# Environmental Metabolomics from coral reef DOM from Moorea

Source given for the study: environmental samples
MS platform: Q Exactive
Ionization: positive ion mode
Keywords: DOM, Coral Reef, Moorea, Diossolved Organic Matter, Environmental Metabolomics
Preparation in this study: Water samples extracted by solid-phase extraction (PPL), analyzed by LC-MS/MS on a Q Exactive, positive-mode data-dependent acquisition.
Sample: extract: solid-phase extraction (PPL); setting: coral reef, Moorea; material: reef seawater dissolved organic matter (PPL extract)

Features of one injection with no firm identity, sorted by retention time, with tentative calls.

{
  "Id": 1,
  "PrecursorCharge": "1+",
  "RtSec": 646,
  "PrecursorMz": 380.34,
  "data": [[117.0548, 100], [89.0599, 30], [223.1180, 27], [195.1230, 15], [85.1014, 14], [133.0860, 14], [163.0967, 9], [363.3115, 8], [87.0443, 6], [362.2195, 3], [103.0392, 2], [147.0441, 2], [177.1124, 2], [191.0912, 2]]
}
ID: By mass alone: 163.0967 C7H15O4+, 133.0860 C6H13O3+, 117.0548 C5H9O3+, 89.0599 C4H9O2+, 87.0443 C4H7O2+, 85.1014 C6H13+.

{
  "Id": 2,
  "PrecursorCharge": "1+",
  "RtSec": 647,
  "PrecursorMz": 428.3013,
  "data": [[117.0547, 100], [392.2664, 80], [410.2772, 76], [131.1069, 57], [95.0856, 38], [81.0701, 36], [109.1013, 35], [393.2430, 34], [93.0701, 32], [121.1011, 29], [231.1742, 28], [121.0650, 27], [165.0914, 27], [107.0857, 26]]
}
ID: By mass alone: 165.0914 C10H13O2+, 131.1069 C7H15O2+, 121.1011 C9H13+, 121.0650 C8H9O+, 117.0547 C5H9O3+, 109.1013 C8H13+, 107.0857 C8H11+, 95.0856 C7H11+, 93.0701 C7H9+, 81.0701 C6H9+.

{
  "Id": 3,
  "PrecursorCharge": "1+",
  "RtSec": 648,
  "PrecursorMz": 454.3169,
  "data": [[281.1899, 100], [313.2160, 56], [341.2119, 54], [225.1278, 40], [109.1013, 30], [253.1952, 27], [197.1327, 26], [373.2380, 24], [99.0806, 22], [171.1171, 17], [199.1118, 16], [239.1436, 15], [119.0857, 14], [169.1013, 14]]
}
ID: By mass alone: 171.1171 C13H15+, 169.1013 C13H13+, 119.0857 C9H11+, 109.1013 C8H13+, 99.0806 C6H11O+.

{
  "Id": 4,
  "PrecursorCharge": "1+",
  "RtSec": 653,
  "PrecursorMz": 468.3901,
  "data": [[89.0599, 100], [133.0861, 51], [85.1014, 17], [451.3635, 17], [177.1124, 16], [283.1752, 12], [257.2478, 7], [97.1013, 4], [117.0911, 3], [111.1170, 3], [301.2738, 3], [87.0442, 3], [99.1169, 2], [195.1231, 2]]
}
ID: By mass alone: 133.0861 C6H13O3+, 89.0599 C4H9O2+, 85.1014 C6H13+.

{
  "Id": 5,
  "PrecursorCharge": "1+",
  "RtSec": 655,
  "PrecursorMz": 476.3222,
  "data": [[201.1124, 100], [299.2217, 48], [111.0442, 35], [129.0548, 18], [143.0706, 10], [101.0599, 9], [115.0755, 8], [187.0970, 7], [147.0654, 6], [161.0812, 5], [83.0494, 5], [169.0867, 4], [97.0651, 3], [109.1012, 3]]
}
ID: By mass alone: 147.0654 C6H11O4+, 143.0706 C7H11O3+, 129.0548 C6H9O3+, 115.0755 C6H11O2+, 111.0442 C6H7O2+, 101.0599 C5H9O2+.

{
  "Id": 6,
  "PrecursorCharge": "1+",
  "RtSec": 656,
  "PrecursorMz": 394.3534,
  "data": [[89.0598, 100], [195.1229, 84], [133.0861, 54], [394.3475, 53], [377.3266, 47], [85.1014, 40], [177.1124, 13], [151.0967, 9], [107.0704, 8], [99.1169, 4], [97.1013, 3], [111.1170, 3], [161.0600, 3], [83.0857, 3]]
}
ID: By mass alone: 151.0967 C6H15O4+, 133.0861 C6H13O3+, 107.0704 C4H11O3+, 89.0598 C4H9O2+, 85.1014 C6H13+.

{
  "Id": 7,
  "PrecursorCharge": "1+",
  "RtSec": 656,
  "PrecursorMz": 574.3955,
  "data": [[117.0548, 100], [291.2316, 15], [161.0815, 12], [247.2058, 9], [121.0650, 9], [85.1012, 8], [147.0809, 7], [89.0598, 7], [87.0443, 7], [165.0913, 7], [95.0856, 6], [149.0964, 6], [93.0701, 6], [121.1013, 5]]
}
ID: By mass alone: 165.0913 C10H13O2+, 161.0815 C7H13O4+, 149.0964 C10H13O+, 121.0650 C8H9O+, 117.0548 C5H9O3+, 95.0856 C7H11+, 93.0701 C7H9+, 89.0598 C4H9O2+, 87.0443 C4H7O2+, 85.1012 C6H13+.

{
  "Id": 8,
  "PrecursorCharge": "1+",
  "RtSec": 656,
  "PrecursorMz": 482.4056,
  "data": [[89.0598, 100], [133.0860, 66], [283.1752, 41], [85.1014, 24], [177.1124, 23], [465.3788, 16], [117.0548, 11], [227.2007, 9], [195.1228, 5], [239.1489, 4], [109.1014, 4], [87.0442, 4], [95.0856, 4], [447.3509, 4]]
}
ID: By mass alone: 133.0860 C6H13O3+, 117.0548 C5H9O3+, 89.0598 C4H9O2+, 85.1014 C6H13+.

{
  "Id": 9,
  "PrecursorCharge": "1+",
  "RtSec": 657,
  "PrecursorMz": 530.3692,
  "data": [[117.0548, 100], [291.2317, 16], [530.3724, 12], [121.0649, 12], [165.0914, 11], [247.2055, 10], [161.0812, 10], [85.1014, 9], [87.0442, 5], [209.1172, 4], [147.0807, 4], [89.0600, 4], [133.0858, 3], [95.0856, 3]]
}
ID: By mass alone: 165.0914 C10H13O2+, 161.0812 C7H13O4+, 121.0649 C8H9O+, 117.0548 C5H9O3+, 85.1014 C6H13+.

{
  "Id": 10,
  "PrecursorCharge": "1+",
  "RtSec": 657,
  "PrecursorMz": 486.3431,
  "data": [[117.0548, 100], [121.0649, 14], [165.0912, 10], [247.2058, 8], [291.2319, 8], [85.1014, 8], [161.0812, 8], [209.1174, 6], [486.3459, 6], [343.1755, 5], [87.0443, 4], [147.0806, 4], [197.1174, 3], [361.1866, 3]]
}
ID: By mass alone: 165.0912 C10H13O2+, 161.0812 C7H13O4+, 121.0649 C8H9O+, 117.0548 C5H9O3+, 85.1014 C6H13+.

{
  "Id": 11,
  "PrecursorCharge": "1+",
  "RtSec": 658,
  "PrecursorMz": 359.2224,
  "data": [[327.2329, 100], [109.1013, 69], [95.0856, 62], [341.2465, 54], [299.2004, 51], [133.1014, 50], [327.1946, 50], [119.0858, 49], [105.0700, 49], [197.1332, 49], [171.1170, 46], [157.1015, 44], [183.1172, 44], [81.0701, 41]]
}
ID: By mass alone: 171.1170 C13H15+, 157.1015 C12H13+, 133.1014 C10H13+, 119.0858 C9H11+, 109.1013 C8H13+, 105.0700 C8H9+, 95.0856 C7H11+, 81.0701 C6H9+.

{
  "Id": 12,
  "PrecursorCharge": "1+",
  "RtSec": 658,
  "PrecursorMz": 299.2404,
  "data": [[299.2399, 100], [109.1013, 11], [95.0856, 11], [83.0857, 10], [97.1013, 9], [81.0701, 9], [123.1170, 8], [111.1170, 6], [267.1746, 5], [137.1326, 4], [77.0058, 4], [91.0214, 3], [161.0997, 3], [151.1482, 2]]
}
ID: By mass alone: 151.1482 C11H19+, 137.1326 C10H17+, 123.1170 C9H15+, 111.1170 C8H15+, 109.1013 C8H13+, 97.1013 C7H13+, 95.0856 C7H11+, 83.0857 C6H11+, 81.0701 C6H9+.

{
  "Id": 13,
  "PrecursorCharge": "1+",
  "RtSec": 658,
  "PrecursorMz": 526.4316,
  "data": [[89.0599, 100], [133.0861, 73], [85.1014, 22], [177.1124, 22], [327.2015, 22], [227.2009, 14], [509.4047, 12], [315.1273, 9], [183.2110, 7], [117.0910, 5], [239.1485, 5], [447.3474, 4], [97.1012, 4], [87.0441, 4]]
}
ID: By mass alone: 133.0861 C6H13O3+, 117.0910 C6H13O2+, 89.0599 C4H9O2+, 85.1014 C6H13+.

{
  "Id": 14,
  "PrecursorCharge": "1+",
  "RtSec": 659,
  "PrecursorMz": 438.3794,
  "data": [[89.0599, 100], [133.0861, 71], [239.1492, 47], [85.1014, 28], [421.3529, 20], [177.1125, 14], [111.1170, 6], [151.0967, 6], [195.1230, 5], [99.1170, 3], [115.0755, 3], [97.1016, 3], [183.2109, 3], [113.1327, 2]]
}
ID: By mass alone: 151.0967 C6H15O4+, 133.0861 C6H13O3+, 111.1170 C8H15+, 89.0599 C4H9O2+, 85.1014 C6H13+.

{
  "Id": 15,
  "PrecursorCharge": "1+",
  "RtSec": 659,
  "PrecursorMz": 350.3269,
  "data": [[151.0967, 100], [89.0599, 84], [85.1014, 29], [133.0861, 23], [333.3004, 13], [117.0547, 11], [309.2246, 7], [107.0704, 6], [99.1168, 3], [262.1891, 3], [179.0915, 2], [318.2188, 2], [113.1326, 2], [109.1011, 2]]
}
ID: By mass alone: 151.0967 C6H15O4+, 133.0861 C6H13O3+, 117.0547 C5H9O3+, 107.0704 C4H11O3+, 89.0599 C4H9O2+, 85.1014 C6H13+.

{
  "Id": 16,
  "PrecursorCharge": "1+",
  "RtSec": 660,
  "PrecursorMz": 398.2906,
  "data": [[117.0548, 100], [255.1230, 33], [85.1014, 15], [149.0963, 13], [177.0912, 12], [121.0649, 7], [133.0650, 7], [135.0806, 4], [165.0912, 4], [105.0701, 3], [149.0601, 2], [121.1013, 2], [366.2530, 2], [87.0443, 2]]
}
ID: By mass alone: 149.0963 C10H13O+, 121.0649 C8H9O+, 117.0548 C5H9O3+, 85.1014 C6H13+.

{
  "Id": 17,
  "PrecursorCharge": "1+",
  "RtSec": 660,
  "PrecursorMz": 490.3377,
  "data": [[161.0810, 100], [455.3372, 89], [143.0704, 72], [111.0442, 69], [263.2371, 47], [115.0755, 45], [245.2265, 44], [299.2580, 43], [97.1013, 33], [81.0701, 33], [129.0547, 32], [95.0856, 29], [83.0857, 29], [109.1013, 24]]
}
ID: By mass alone: 161.0810 C7H13O4+, 143.0704 C7H11O3+, 129.0547 C6H9O3+, 115.0755 C6H11O2+, 111.0442 C6H7O2+, 109.1013 C8H13+, 97.1013 C7H13+, 95.0856 C7H11+, 83.0857 C6H11+, 81.0701 C6H9+.

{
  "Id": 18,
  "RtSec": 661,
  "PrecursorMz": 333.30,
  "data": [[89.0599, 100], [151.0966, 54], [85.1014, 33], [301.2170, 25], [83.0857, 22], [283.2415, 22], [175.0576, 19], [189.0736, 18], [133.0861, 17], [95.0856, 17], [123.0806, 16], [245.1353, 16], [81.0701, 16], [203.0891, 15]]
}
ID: By mass alone: 151.0966 C6H15O4+, 133.0861 C6H13O3+, 123.0806 C8H11O+, 95.0856 C7H11+, 89.0599 C4H9O2+, 85.1014 C6H13+, 83.0857 C6H11+, 81.0701 C6H9+.

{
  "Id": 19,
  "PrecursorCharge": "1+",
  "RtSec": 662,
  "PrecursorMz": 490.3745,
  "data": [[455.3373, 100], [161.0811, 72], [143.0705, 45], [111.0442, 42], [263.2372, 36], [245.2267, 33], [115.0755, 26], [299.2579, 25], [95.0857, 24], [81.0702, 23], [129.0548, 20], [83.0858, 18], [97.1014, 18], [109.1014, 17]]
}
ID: By mass alone: 161.0811 C7H13O4+, 143.0705 C7H11O3+, 129.0548 C6H9O3+, 115.0755 C6H11O2+, 111.0442 C6H7O2+, 109.1014 C8H13+, 97.1014 C7H13+, 95.0857 C7H11+, 83.0858 C6H11+, 81.0702 C6H9+.

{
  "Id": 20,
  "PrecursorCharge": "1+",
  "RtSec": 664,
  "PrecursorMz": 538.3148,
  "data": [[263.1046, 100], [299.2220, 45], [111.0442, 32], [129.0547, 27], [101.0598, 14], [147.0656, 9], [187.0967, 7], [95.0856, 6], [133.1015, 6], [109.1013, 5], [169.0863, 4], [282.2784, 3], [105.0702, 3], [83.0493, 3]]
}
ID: By mass alone: 147.0656 C6H11O4+, 133.1015 C10H13+, 129.0547 C6H9O3+, 111.0442 C6H7O2+, 101.0598 C5H9O2+, 95.0856 C7H11+.

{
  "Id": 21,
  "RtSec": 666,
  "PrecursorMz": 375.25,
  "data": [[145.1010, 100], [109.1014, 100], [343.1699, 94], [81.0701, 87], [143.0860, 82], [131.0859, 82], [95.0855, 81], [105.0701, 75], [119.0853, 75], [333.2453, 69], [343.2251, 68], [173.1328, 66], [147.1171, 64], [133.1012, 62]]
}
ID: By mass alone: 173.1328 C13H17+, 147.1171 C11H15+, 145.1010 C11H13+, 143.0860 C11H11+, 133.1012 C10H13+, 131.0859 C10H11+, 119.0853 C9H11+, 109.1014 C8H13+, 105.0701 C8H9+, 95.0855 C7H11+, 81.0701 C6H9+.

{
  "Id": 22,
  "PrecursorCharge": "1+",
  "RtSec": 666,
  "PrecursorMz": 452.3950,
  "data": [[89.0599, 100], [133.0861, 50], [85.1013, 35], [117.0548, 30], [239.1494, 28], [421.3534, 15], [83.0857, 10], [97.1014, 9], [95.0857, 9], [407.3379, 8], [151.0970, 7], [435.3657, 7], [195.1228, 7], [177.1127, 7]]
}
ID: By mass alone: 151.0970 C6H15O4+, 133.0861 C6H13O3+, 117.0548 C5H9O3+, 97.1014 C7H13+, 95.0857 C7H11+, 89.0599 C4H9O2+, 85.1013 C6H13+, 83.0857 C6H11+.

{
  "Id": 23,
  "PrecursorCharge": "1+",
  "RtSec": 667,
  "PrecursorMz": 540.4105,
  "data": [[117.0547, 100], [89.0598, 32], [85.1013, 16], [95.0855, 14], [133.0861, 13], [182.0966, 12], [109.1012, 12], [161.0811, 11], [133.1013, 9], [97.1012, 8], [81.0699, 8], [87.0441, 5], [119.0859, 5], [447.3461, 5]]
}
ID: By mass alone: 161.0811 C7H13O4+, 133.1013 C10H13+, 133.0861 C6H13O3+, 119.0859 C9H11+, 117.0547 C5H9O3+, 109.1012 C8H13+, 97.1012 C7H13+, 95.0855 C7H11+, 89.0598 C4H9O2+, 87.0441 C4H7O2+, 85.1013 C6H13+, 81.0699 C6H9+.

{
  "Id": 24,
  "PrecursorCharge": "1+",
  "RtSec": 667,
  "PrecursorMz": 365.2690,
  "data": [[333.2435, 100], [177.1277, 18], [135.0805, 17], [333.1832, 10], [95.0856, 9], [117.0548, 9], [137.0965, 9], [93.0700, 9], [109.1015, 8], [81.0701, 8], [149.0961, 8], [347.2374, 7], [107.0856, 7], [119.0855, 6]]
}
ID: By mass alone: 149.0961 C10H13O+, 137.0965 C9H13O+, 135.0805 C9H11O+, 119.0855 C9H11+, 117.0548 C5H9O3+, 109.1015 C8H13+, 107.0856 C8H11+, 95.0856 C7H11+, 93.0700 C7H9+, 81.0701 C6H9+.

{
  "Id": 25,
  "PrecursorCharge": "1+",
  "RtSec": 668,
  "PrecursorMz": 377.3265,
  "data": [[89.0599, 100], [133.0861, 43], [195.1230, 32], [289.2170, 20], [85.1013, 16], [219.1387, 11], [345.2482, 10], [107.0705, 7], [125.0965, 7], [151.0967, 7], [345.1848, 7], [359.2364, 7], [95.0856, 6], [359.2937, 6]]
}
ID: By mass alone: 151.0967 C6H15O4+, 133.0861 C6H13O3+, 125.0965 C8H13O+, 107.0705 C4H11O3+, 95.0856 C7H11+, 89.0599 C4H9O2+, 85.1013 C6H13+.

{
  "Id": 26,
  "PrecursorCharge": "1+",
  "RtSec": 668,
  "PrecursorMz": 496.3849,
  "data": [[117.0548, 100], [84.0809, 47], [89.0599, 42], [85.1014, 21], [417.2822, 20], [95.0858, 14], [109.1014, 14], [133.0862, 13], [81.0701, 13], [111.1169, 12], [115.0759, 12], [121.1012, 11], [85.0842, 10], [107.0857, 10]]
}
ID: By mass alone: 133.0862 C6H13O3+, 121.1012 C9H13+, 117.0548 C5H9O3+, 115.0759 C6H11O2+, 111.1169 C8H15+, 109.1014 C8H13+, 107.0857 C8H11+, 95.0858 C7H11+, 89.0599 C4H9O2+, 85.1014 C6H13+, 84.0809 C5H10N+, 81.0701 C6H9+.

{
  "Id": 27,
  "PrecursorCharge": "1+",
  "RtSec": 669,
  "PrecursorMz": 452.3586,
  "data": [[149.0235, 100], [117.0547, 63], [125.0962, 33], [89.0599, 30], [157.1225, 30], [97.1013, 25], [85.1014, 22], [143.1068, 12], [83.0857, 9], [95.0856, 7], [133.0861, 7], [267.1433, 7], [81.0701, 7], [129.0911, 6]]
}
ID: By mass alone: 157.1225 C9H17O2+, 143.1068 C8H15O2+, 133.0861 C6H13O3+, 129.0911 C7H13O2+, 125.0962 C8H13O+, 117.0547 C5H9O3+, 97.1013 C7H13+, 95.0856 C7H11+, 89.0599 C4H9O2+, 85.1014 C6H13+, 83.0857 C6H11+, 81.0701 C6H9+.

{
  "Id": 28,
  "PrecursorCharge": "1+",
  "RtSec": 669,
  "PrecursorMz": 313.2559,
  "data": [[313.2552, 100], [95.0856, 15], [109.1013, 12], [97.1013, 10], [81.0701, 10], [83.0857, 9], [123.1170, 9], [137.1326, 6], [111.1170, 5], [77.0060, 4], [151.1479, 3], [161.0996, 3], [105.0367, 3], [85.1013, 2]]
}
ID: By mass alone: 151.1479 C11H19+, 137.1326 C10H17+, 123.1170 C9H15+, 111.1170 C8H15+, 109.1013 C8H13+, 97.1013 C7H13+, 95.0856 C7H11+, 85.1013 C6H13+, 83.0857 C6H11+, 81.0701 C6H9+.

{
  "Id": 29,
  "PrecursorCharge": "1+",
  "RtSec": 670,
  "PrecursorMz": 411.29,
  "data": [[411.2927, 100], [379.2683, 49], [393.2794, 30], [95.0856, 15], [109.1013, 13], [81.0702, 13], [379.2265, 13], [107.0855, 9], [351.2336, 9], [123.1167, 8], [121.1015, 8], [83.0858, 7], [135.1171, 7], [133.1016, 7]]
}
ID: By mass alone: 135.1171 C10H15+, 133.1016 C10H13+, 123.1167 C9H15+, 121.1015 C9H13+, 109.1013 C8H13+, 107.0855 C8H11+, 95.0856 C7H11+, 83.0858 C6H11+, 81.0702 C6H9+.
